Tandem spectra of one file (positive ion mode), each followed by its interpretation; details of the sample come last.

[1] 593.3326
peaks = [(89.058, 242), (131.069, 81, "C6H11O3+"), (133.085, 999), (144.078, 127, "C5H10N3O2+"), (166.091, 62), (177.111, 588), (178.117, 68, "C6H16N3O3+"), (180.100, 66), (221.137, 117), (239.146, 62, "C10H23O6+"), (271.143, 61), (285.073, 313), (287.088, 224), (297.162, 63), (298.165, 102, "C15H24NO5+"), (316.117, 378, "C17H18NO5+"), (317.123, 120), (343.165, 103), (344.173, 94, "C22H22N3O+"), (345.180, 64), (398.342, 173), (399.346, 69), (441.198, 107, "C24H29N2O6+"), (466.231, 95, "C26H32N3O5+"), (468.164, 146), (468.255, 63, "C31H34NO3+"), (523.275, 75), (591.315, 131)]
What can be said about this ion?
C33H45N4O6+; most likely C33H44N4O6 as [M+H]+. No structure assigned. A better scan would help confirm this. RT 2.4 min.
Candidates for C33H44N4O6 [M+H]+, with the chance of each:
- 9% CCC1=C(C)C(=O)NC1CC1=NC(=Cc2[nH]c(CC3NC(=O)C(CC)C3C)c(C)c2CCC(=O)O)C(CCC(=O)O)=C1C (in silico)
- 3% CCC=C(C)C(Cc1[nH]c(C=C2N=C(CC3NC(=O)C(C)=C3CC)C(C)=C2CCC(=O)O)c(CCC(=O)O)c1C)NC=O
- 88% not listed

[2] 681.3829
peaks = [(89.057, 216), (117.088, 48), (131.069, 46, "C6H11O3+"), (133.084, 999, "C6H13O3+"), (134.087, 51), (144.076, 158), (147.044, 70, "C9H7O2+"), (166.088, 76), (175.097, 53, "C8H15O4+"), (177.054, 49, "C10H9O3+"), (177.111, 648, "C8H17O4+"), (178.114, 63), (179.071, 72, "C10H11O3+"), (188.102, 116), (207.065, 194, "C11H11O4+"), (208.070, 44), (210.115, 45), (221.081, 738, "C12H13O4+"), (221.138, 225, "C10H21O5+"), (222.084, 69), (283.174, 104, "C12H27O7+"), (309.188, 52), (391.200, 47, "C18H31O9+"), (419.222, 59, "C20H35O9+"), (567.299, 58, "C33H43O8+"), (611.322, 50, "C35H47O9+ (CH10O3 lost)"), (623.216, 62), (657.379, 57)]
What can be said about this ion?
Ion formula probably C36H57O12+. This ion alone may not settle the call. RT 2.5 min.

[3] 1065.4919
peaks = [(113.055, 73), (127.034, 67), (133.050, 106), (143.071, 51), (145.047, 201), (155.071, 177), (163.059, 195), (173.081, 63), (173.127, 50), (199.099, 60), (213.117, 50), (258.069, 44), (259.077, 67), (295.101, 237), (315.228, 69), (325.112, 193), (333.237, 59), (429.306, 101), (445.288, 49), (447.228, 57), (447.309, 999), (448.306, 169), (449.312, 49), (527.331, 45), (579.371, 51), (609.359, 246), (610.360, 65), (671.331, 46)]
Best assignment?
Ion formula probably C50H79O24+. The selected precursor is its M+2 isotope peak. RT 3.4 min.

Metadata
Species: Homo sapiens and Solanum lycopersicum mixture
Mass spectrometer: maXis
Sample metadata: material: mixture of human serum (NIST SRM 1950), human fecal extracts and tomato seedling extract; serum percent: 0; extract: 70/30 methanol/water, SPE Oasis HLB
Project: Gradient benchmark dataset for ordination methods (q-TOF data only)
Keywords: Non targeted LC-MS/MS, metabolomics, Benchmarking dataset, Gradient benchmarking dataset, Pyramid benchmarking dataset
